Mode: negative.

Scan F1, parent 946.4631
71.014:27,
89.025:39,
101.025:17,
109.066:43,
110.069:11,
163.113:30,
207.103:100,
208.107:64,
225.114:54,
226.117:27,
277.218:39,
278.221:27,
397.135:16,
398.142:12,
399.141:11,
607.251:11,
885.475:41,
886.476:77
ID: By mass alone: 163.113 C11H15O-, 109.066 C7H9O-, 101.025 C4H5O3-, 89.025 C3H5O3-, 71.014 C3H3O2-. Possible markers: 89.025 (lactate). Collision energy 27.5.

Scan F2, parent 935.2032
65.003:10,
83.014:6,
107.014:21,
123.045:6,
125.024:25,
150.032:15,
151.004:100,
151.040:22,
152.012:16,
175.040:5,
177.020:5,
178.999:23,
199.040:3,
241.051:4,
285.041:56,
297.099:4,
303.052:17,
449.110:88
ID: By mass alone: 125.024 C6H5O3-, 123.045 C7H7O2-, 83.014 C4H3O2-. Collision energy 27.5.

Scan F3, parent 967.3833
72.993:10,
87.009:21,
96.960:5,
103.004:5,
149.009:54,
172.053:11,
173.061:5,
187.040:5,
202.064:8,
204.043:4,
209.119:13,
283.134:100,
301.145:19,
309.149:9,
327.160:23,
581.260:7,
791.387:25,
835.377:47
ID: By mass alone: 87.009 C3H3O3-, 72.993 C2HO3-. Collision energy 27.5.

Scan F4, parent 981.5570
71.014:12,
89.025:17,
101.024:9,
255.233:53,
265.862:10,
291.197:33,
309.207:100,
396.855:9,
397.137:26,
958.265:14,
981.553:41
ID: By mass alone: 101.024 C4H5O3-, 89.025 C3H5O3-, 71.014 C3H3O2-. Possible markers: 89.025 (lactate). Collision energy 27.5.

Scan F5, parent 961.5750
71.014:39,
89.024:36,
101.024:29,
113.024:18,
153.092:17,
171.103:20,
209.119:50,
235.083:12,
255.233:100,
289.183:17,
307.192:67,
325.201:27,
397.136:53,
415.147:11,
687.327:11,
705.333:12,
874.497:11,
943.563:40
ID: Losses from the precursor: H2O to 943.563. By mass alone: 171.103 C9H15O3-, 113.024 C5H5O3-, 101.024 C4H5O3-, 89.024 C3H5O3-, 71.014 C3H3O2-. Possible markers: 113.024 (hexuronic acid or hexose fragment), 89.024 (lactate). Collision energy 27.5.

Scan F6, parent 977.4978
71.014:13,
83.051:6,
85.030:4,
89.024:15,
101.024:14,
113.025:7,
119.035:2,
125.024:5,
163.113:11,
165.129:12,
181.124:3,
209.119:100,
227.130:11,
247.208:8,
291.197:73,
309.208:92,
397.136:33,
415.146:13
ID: By mass alone: 165.129 C11H17O-, 163.113 C11H15O-, 125.024 C6H5O3-, 113.025 C5H5O3-, 101.024 C4H5O3-, 89.024 C3H5O3-, 83.051 C5H7O-, 71.014 C3H3O2-. Possible markers: 89.024 (lactate). Collision energy 27.5.

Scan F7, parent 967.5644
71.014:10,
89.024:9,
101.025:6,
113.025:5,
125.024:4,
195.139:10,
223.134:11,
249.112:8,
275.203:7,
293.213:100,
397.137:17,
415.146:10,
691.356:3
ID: By mass alone: 101.025 C4H5O3-, 89.024 C3H5O3-, 71.014 C3H3O2-. Collision energy 27.5.

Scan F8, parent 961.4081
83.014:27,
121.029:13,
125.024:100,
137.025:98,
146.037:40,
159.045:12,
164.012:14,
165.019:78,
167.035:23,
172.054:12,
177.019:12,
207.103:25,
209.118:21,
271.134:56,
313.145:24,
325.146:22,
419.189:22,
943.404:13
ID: By mass alone: 125.024 C6H5O3-, 83.014 C4H3O2-. Collision energy 27.5.

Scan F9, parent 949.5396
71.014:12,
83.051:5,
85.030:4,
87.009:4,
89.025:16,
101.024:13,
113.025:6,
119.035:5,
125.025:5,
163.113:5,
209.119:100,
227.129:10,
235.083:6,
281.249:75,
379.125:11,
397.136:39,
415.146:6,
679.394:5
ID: By mass alone: 125.025 C6H5O3-, 119.035 C4H7O4-, 113.025 C5H5O3-, 101.024 C4H5O3-, 89.025 C3H5O3-, 83.051 C5H7O-, 71.014 C3H3O2-. Possible markers: 89.025 (lactate). Collision energy 27.5.

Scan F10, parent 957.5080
71.014:20 = C3H3O2-,
89.024:24 = C3H5O3-,
101.024:17 = C4H5O3-,
113.024:9 = C5H5O3-,
119.035:7 = C4H7O4-,
125.024:7 = C6H5O3-,
179.144:6 = C12H19O-,
195.139:26 = C12H19O2-,
205.124:8 = C13H17O2-,
223.134:69 = C13H19O3-,
275.202:5 = C18H27O2-,
293.213:100 = C18H29O3-,
397.136:32 = C15H25O12-,
415.148:13,
603.265:6 = C28H43O14-,
621.278:13 = C28H45O15-,
691.357:6 = C33H55O15-,
897.494:9
ID: Best ion formula, uncertain: C48H77O19-. (p = 0.76). Collision energy 27.5.

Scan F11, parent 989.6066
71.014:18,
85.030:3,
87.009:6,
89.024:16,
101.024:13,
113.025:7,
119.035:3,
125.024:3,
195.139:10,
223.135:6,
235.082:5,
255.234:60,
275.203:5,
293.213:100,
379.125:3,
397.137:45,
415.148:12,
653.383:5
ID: By mass alone: 113.025 C5H5O3-, 101.024 C4H5O3-, 89.024 C3H5O3-, 87.009 C3H3O3-, 71.014 C3H3O2-. Possible markers: 89.024 (lactate). Collision energy 27.5.

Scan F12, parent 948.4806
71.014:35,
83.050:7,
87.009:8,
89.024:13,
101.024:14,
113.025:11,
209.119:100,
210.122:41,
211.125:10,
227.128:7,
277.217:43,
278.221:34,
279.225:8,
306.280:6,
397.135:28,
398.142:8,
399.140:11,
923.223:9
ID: By mass alone: 113.025 C5H5O3-, 101.024 C4H5O3-, 89.024 C3H5O3-, 87.009 C3H3O3-, 71.014 C3H3O2-. Collision energy 27.5.

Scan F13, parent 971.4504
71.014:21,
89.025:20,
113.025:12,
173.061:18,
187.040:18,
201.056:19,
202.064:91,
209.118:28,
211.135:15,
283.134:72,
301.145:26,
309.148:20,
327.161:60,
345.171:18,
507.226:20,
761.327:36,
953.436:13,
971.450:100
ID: By mass alone: 113.025 C5H5O3-, 89.025 C3H5O3-, 71.014 C3H3O2-. Possible markers: 89.025 (lactate). Collision energy 27.5.

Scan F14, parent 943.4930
71.014:19 = C3H3O2-,
89.025:18 = C3H5O3-,
97.030:11 = C5H5O2-,
101.025:17 = C4H5O3-,
109.066:29 = C7H9O-,
113.025:10 = C5H5O3-,
125.024:5 = C6H5O3-,
135.082:5 = C9H11O-,
163.113:21 = C11H15O-,
181.124:7 = C11H17O2-,
207.103:100 = C12H15O3-,
209.119:5 = C12H17O3-,
225.114:53 = C12H17O4-,
277.218:45 = C18H29O2-,
397.136:29 = C15H25O12-,
415.146:8 = C15H27O13-,
623.259:6 = C27H43O16-,
883.472:54 = C45H71O17-
ID: Best ion formula, uncertain: C47H75O19-. (p = 0.81). Collision energy 27.5.

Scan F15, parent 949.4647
71.014:28 = C3H3O2-,
83.050:9 = C5H7O-,
89.025:23 = C3H5O3-,
101.024:12 = C4H5O3-,
113.024:9 = C5H5O3-,
125.025:9 = C6H5O3-,
125.061:11 = C7H9O2-,
163.112:10 = C11H15O-,
169.087:10 = C9H13O3-,
171.103:22 = C9H15O3-,
201.114:32 = C10H17O4-,
209.119:100 = C12H17O3-,
225.113:11 = C12H17O4-,
227.130:10 = C12H19O4-,
305.176:9 = C18H25O4-,
341.234:42 = C19H33O5-,
397.135:31 = C15H25O12-,
415.145:14 = C15H27O13-
ID: Best ion formula, uncertain: C45H73O21-. (p = 0.76). Collision energy 27.5.

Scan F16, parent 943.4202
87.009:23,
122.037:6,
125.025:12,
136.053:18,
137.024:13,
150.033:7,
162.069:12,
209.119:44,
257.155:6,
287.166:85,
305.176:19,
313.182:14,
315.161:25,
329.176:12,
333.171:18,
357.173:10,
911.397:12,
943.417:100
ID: Losses from the precursor: CH4O to 911.397. By mass alone: 125.025 C6H5O3-, 87.009 C3H3O3-. Collision energy 27.5.

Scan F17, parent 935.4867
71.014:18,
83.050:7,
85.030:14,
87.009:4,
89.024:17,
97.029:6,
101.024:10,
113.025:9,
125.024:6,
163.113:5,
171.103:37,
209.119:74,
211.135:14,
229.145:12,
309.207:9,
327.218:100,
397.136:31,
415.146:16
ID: By mass alone: 171.103 C9H15O3-, 125.024 C6H5O3-, 113.025 C5H5O3-, 101.024 C4H5O3-, 97.029 C5H5O2-, 89.024 C3H5O3-, 85.030 C4H5O2-, 83.050 C5H7O-, 71.014 C3H3O2-. Possible markers: 89.024 (lactate). Collision energy 27.5.

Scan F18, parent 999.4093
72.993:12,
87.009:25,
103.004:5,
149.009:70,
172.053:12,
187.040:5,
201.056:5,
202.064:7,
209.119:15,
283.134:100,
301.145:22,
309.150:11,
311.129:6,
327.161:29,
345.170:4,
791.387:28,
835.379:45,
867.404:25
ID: By mass alone: 103.004 C3H3O4-, 87.009 C3H3O3-, 72.993 C2HO3-. Collision energy 27.5.

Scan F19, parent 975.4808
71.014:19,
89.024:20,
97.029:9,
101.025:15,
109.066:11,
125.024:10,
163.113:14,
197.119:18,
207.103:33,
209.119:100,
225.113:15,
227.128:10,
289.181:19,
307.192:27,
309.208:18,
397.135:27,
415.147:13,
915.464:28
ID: Losses from the precursor: C2H4O2 to 915.464. By mass alone: 163.113 C11H15O-, 125.024 C6H5O3-, 109.066 C7H9O-, 101.025 C4H5O3-, 97.029 C5H5O2-, 89.024 C3H5O3-, 71.014 C3H3O2-. Possible markers: 89.024 (lactate). Collision energy 27.5.

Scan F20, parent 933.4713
71.014:11 = C3H3O2-,
83.050:7 = C5H7O-,
89.025:10 = C3H5O3-,
101.024:12 = C4H5O3-,
125.024:6 = C6H5O3-,
153.092:6 = C9H13O2-,
163.113:6 = C11H15O-,
165.129:3,
171.102:13 = C9H15O3-,
197.117:5,
209.119:100 = C12H17O3-,
227.129:9 = C12H19O4-,
289.182:11 = C18H25O3-,
307.192:40 = C18H27O4-,
325.202:18 = C18H29O5-,
397.135:19 = C15H25O12-,
415.147:6 = C15H27O13-,
705.338:10
ID: C45H73O20-; most likely C45H74O20 as [M-H]-. No structure assigned. (p = 0.70). Collision energy 27.5.

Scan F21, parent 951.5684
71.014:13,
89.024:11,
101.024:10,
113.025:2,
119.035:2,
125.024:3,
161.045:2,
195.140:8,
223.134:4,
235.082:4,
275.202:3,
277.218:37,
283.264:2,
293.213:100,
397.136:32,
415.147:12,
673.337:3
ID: By mass alone: 101.024 C4H5O3-, 89.024 C3H5O3-, 71.014 C3H3O2-. Collision energy 27.5.

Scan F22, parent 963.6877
81.035:8 = C5H5O-,
83.050:22 = C5H7O-,
125.024:3,
207.151:3,
224.177:5 = C12H22N3O-,
225.161:18 = C12H21N2O2-,
309.219:2,
433.319:2,
451.330:13,
677.501:3,
903.668:100 = C48H87N8O8-,
904.670:3
ID: [M+CH3COO]- of C48H88N8O8; best candidate, uncertain: O=C1CCCCC(=O)NCCCCCCNC(=O)CCCCC(=O)NCCCCCCNC(=O)CCCCC(=O)NCCCCCCNC(=O)CCCCC(=O)NCCCCCCN1. (p = 0.68). Collision energy 27.5.
Possible structures for C48H88N8O8 [M+CH3COO]- (probability): O=C1CCCCC(=O)NCCCCCCNC(=O)CCCCC(=O)NCCCCCCNC(=O)CCCCC(=O)NCCCCCCNC(=O)CCCCC(=O)NCCCCCCN1 0.68; not listed 0.32

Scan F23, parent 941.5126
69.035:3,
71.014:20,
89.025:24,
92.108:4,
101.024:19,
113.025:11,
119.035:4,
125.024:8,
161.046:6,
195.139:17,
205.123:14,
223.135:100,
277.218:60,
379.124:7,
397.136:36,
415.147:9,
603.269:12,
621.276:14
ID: By mass alone: 125.024 C6H5O3-, 113.025 C5H5O3-, 101.024 C4H5O3-, 89.025 C3H5O3-, 71.014 C3H3O2-. Possible markers: 89.025 (lactate). Collision energy 27.5.

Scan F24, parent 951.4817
71.014:50 = C3H3O2-,
83.050:7 = C5H7O-,
85.029:11 = C4H5O2-,
89.024:21 = C3H5O3-,
101.024:12 = C4H5O3-,
113.024:7 = C5H5O3-,
163.113:14 = C11H15O-,
171.103:20 = C9H15O3-,
207.103:21 = C12H15O3-,
209.119:100 = C12H17O3-,
211.134:17 = C12H19O3-,
225.113:22 = C12H17O4-,
227.129:8 = C12H19O4-,
229.144:11 = C12H21O4-,
327.218:69 = C18H31O5-,
397.135:29 = C15H25O12-,
415.145:16 = C15H27O13-,
933.465:10
ID: Best ion formula, uncertain: C45H75O21-. (p = 0.63). Collision energy 27.5.

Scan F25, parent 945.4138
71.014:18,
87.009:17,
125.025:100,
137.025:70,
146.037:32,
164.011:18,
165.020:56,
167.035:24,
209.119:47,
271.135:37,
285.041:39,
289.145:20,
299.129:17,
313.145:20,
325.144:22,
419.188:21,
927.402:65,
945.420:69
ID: Losses from the precursor: H2O to 927.402. By mass alone: 125.025 C6H5O3-, 87.009 C3H3O3-, 71.014 C3H3O2-. Collision energy 27.5.

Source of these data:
Source given for the study: Cercis glabra
Mass spectrometer: Q Exactive
Dataset: Reference metabolome of Cercis glabra, several tissues, redundant spectra removed
